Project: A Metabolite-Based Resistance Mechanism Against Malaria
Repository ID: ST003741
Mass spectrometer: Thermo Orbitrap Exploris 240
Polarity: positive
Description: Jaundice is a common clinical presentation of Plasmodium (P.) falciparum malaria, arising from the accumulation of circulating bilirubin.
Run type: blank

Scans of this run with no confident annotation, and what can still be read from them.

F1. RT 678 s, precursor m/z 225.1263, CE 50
58.065 999 (C3H8N+)
225.127 449 (C8H21N2O3S+ (precursor))
168.069 372 (C5H14NO3S+)
135.080 199
74.995 176
69.910 164
152.806 158
Assignment: The ion is C8H21N2O3S+. This scan alone may not settle the call. Estimated probability 0.97.
Structure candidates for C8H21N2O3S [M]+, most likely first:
30% 3-aminopropyl-dimethyl-(3-sulfopropyl)azanium, C[N+](C)(CCCN)CCCS(=O)(=O)O
70% other

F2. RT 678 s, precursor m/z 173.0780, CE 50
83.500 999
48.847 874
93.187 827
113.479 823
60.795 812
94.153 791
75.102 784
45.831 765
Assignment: The ion is C6H14NaO4+. Another ion of the same compound would help confirm this. Some main peaks are unassigned, so the spectrum may be mixed.

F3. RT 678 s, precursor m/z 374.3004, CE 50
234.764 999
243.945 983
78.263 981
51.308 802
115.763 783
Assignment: Best ion formula, uncertain: C19H40N3O4+. This scan alone may not settle the call. Some main peaks are unassigned, so the spectrum may be mixed.

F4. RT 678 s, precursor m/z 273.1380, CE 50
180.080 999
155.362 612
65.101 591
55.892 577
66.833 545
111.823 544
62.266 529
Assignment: The ion is C19H17N2+. This scan alone may not settle the call. Some main peaks are unassigned, so the spectrum may be mixed. The spectrum may be mixed.

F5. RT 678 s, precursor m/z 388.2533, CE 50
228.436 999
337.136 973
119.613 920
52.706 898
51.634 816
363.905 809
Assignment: Best ion formula, uncertain: C16H38NO9+. This scan alone may not settle the call. Some main peaks are unassigned, so the spectrum may be mixed. The spectrum may be mixed.

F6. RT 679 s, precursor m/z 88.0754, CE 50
88.076 999 (C4H10NO+ (precursor))
70.065 446 (C4H8N+)
43.018 275 (C2H3O+)
52.683 79
44.419 73
64.136 72
53.854 72
56.230 70
63.143 69
Assignment: Likely formula C4H9NO ([M+H]+, ion C4H10NO+). Estimated probability 0.88.
Structure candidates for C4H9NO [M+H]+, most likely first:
24% Dimethylacetamide, CC(=O)N(C)C
7% 3-aminobutan-2-one, CC(=O)C(C)N
4% pyrrolidin-3-ol, OC1CCNC1
3% 2-(1-Aziridinyl)ethanol, OCCN1CC1
62% other

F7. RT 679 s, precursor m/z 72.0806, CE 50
72.081 999 (C4H10N+ (precursor))
55.054 310 (C4H7+)
44.049 181 (C2H6N+)
46.779 97
47.388 94
Assignment: Likely formula C4H9N ([M+H]+, ion C4H10N+). Estimated probability 0.88.
Structure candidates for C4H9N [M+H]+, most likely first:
18% Pyrrolidine, C1CCNC1
3% butan-1-imine, CCCC=N
79% other

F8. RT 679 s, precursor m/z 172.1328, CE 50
67.054 999 (C5H7+)
109.101 898 (C8H13+)
130.371 707
70.771 579
Assignment: The ion is C9H18NO2+. Estimated probability 1.00.
